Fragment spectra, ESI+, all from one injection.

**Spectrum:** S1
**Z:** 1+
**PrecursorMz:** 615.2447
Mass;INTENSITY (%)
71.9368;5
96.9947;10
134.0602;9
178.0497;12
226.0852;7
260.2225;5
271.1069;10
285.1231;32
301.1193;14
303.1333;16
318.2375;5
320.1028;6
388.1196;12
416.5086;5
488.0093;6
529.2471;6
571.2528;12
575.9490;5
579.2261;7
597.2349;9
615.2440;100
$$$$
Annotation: Ion C33H35N4O8+, likely [M+H]+ of C33H34N4O8; structure open. A better scan would help confirm this. Estimated probability 0.77. It comes off at 568 s.
Peak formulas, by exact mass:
134.0602 C8H8NO+
178.0497 C9H8NO3+
226.0852 C14H12NO2+
271.1069 C15H15N2O3+
285.1231 C16H17N2O3+
303.1333 C16H19N2O4+
320.1028 C18H14N3O3+
388.1196 C26H16N2O2+•
529.2471 C32H35NO6+•
597.2349 C33H33N4O7+ loss of H2O
615.2440 C33H35N4O8+ precursor

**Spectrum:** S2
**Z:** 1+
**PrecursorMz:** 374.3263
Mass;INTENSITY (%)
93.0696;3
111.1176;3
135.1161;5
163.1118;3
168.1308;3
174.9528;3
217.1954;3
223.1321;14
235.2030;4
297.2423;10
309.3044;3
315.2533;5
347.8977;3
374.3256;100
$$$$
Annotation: Mass differences fit C3H9N to 315.2533. By mass alone: 163.1118 C11H15O+, 93.0696 C7H9+. Formula: undetermined. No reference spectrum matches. It comes off at 553 s.

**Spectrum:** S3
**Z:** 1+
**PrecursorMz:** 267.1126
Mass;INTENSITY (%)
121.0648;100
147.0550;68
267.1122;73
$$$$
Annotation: Ion C16H15N2O2+, likely [M+H]+ of C16H14N2O2; structure open. Estimated probability 0.89. It comes off at 544 s.
Chance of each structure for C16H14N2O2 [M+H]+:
0.14 O=c1c2ccccc2ncn1CCc1ccc(O)cc1 (in silico)
0.06 3-[2-(4-hydroxyphenyl)ethylimino]-1H-indol-2-one, O=C1Nc2ccccc2C1=NCCc1ccc(O)cc1
0.04 4-(2-quinazolin-4-yloxyethyl)phenol, Oc1ccc(CCOc2ncnc3ccccc23)cc1
0.76 something else
Peak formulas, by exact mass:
121.0648 C8H9O+
147.0550 C8H7N2O+
267.1122 C16H15N2O2+ precursor

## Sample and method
Sample origin: Solanum
Instrument: Q Exactive Plus
Preparation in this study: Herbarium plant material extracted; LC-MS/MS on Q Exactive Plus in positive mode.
Method: positive mode, Q Exactive Plus
Material: herbarium plant specimen
Project: RFA Herbarium Solanum samples 2018
Keywords: Solanum, Herbarium
